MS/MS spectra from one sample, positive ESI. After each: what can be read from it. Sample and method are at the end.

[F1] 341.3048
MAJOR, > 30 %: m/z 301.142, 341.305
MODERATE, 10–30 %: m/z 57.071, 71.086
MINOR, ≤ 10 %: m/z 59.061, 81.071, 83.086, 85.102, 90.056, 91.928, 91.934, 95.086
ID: Ion formula C21H41O3+; adduct and structure open. Some main peaks are unassigned, so the spectrum may be mixed. RT = 687 s

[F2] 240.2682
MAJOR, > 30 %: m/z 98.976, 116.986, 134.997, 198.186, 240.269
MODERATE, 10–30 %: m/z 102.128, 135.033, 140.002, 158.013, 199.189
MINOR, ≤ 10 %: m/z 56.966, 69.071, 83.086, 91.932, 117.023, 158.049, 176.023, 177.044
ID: Ion formula probably C16H34N+. The call may need more than this one scan. Some main peaks are unassigned, so the spectrum may be mixed. RT = 688 s

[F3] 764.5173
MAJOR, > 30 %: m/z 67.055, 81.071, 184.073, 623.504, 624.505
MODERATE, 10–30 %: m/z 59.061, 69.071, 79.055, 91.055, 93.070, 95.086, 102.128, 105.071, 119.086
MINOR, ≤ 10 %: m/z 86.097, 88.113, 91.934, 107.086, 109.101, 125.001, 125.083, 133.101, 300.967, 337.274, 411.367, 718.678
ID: Ion formula probably C43H75NO8P+. Likely class: Glycerophospholipids. RT = 688 s.
Peak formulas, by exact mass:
411.367 C29H47O+
337.274 C21H37O3+
133.101 C10H13+
125.001 C2H6O4P+
119.086 C9H11+
109.101 C8H13+
107.086 C8H11+
105.071 C8H9+
102.128 C6H16N+
95.086 C7H11+
93.070 C7H9+
91.055 C7H7+
88.113 C5H14N+
86.097 C5H12N+
81.071 C6H9+
79.055 C6H7+
69.071 C5H9+
67.055 C5H7+

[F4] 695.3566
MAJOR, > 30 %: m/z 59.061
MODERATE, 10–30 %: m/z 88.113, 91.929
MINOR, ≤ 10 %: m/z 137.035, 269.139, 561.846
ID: Small ions: 88.113 C5H14N+, 59.061 C2H7N2+. RT = 691 s

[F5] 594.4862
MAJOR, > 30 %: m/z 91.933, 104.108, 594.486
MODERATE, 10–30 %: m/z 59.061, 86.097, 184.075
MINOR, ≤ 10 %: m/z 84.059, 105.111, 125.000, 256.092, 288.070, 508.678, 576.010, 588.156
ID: C32H69NO6P+; most likely C32H68NO6P as [M+H]+. No structure assigned. Likely class: Glycerophospholipids. RT = 691 s.
Peak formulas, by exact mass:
594.486 precursor
125.000 C2H6O4P+
104.108 C5H14NO+
86.097 C5H12N+

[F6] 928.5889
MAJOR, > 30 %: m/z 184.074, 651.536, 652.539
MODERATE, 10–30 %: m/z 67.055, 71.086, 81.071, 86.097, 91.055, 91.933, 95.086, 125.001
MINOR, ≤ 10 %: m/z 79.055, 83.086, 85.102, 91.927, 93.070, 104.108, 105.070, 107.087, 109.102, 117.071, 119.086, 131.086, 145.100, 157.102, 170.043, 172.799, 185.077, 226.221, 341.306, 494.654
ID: Ion formula probably C49H87NO13P+. A better scan would help confirm this. RT = 695 s.
Peak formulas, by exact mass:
341.306 C21H41O3+
131.086 C10H11+
125.001 C2H6O4P+
119.086 C9H11+
117.071 C9H9+
107.087 C8H11+
105.070 C8H9+
95.086 C7H11+
93.070 C7H9+
91.055 C7H7+
85.102 C6H13+
81.071 C6H9+
79.055 C6H7+
71.086 C5H11+
67.055 C5H7+

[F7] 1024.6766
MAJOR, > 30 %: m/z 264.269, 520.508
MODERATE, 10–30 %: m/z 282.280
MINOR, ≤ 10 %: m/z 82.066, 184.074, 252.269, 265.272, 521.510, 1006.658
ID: C52H98NO18+; most likely C52H97NO18 as [M+H]+. No structure assigned. Likely class: Sphingolipids. RT = 695 s.
Peak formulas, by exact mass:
282.280 C18H36NO+
264.269 C18H34N+
252.269 C17H34N+
Possible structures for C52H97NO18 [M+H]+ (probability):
CCCCCCCCCCCCCC=CC(O)C(COC1OC(CO)C(OC2OC(CO)C(OC3OC(CO)C(O)C(O)C3O)C(O)C2O)C(O)C1O)NC(=O)CCCCCCCCCCCCCCC (0.30)
iGb3Cer d18:1/16:0, CCCCCCCCCCCCCC=CC(O)C(COC1OC(CO)C(OC2OC(CO)C(O)C(OC3OC(CO)C(O)C(O)C3O)C2O)C(O)C1O)NC(=O)CCCCCCCCCCCCCCC (0.16)
CCCCCCCCCCCCCC=CC(O)C(COC1OC(COC2OC(COC3OC(CO)C(O)C(O)C3O)C(O)C(O)C2O)C(O)C(O)C1O)NC(=O)CCCCCCCCCCCCCCC (0.07)
not listed (0.47)

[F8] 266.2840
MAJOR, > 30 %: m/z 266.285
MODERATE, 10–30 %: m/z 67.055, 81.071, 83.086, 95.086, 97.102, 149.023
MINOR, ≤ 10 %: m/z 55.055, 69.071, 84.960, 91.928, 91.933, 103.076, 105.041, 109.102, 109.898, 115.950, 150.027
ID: Ion formula C18H36N+; adduct and structure open. RT = 699 s.
Peak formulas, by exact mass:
266.285 precursor
109.102 C8H13+
97.102 C7H13+
95.086 C7H11+
83.086 C6H11+
81.071 C6H9+
69.071 C5H9+
67.055 C5H7+
55.055 C4H7+

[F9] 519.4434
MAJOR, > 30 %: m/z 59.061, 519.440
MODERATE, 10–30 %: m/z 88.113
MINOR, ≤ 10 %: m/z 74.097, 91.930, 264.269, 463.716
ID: Ion formula probably C31H60NaO4+. Another ion of the same compound would help confirm this. Some main peaks are unassigned, so the spectrum may be mixed. RT = 699 s

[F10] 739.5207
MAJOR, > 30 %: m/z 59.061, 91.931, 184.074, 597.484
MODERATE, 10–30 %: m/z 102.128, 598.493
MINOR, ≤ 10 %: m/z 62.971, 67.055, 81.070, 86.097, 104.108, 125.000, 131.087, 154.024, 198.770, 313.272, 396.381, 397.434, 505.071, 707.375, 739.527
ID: Small ions: 131.087 C10H11+, 104.108 C5H14NO+, 102.128 C6H16N+, 86.097 C5H12N+, 81.070 C6H9+, 67.055 C5H7+, 59.061 C2H7N2+. RT = 699 s

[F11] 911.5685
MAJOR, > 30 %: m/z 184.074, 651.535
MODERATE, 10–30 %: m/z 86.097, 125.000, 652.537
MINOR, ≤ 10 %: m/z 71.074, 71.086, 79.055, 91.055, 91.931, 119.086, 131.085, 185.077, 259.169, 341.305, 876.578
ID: Small ions: 91.055 C7H7+, 86.097 C5H12N+. RT = 700 s

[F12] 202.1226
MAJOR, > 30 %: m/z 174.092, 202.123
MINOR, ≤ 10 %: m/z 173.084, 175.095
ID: [M+H]+ of C13H15NO; best candidate, uncertain: 6-ethoxy-2,4-dimethylquinoline, CCOc1ccc2nc(C)cc(C)c2c1. RT = 700 s.
Peak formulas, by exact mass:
202.123 precursor
174.092 C11H12NO+ loss of C2H4
Possible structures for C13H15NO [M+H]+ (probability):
6-ethoxy-2,4-dimethylquinoline, CCOc1ccc2nc(C)cc(C)c2c1 (0.66)
not listed (0.34)

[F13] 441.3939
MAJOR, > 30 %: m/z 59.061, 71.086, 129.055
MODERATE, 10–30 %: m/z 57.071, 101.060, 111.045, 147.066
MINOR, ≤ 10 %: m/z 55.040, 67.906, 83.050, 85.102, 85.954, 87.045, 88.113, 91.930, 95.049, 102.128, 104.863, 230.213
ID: C27H53O4+; most likely C27H52O4 as [M+H]+. No structure assigned. Likely class: Fatty Acyls. RT = 704 s.
Peak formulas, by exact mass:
147.066 C6H11O4+
129.055 C6H9O3+
111.045 C6H7O2+
101.060 C5H9O2+
95.049 C6H7O+
87.045 C4H7O2+
85.102 C6H13+
83.050 C5H7O+
71.086 C5H11+
57.071 C4H9+
Possible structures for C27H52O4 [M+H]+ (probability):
CCCCCCCCCCCCCOC(=O)CCCCC(=O)OCCCCCCCC (in silico) (0.14)
not listed (0.86)

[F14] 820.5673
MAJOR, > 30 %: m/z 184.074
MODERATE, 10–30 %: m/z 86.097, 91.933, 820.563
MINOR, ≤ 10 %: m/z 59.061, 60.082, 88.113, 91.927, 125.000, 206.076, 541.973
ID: Ion formula probably C43H83NO11P+. Likely class: Glycerophospholipids. RT = 706 s.
Peak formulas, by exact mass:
125.000 C2H6O4P+
86.097 C5H12N+
60.082 C3H10N+

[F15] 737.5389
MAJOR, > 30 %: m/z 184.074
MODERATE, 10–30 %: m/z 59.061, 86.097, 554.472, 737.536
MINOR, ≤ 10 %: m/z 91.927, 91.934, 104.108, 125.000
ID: Small ions: 104.108 C5H14NO+, 86.097 C5H12N+, 59.061 C2H7N2+. RT = 709 s

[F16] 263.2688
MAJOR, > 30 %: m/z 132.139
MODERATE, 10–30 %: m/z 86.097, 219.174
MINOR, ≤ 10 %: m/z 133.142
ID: Ion formula probably C14H35N2O2+. RT = 711 s.
Peak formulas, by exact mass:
132.139 C7H18NO+
86.097 C5H12N+

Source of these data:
Organism or sample type: Homo sapiens
Acquired on: Q-Exactive
Preparation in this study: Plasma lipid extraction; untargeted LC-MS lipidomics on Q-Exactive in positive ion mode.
Material: plasma
Clinical group: normal control
Method: positive mode LC-MS, Q-Exactive
Title: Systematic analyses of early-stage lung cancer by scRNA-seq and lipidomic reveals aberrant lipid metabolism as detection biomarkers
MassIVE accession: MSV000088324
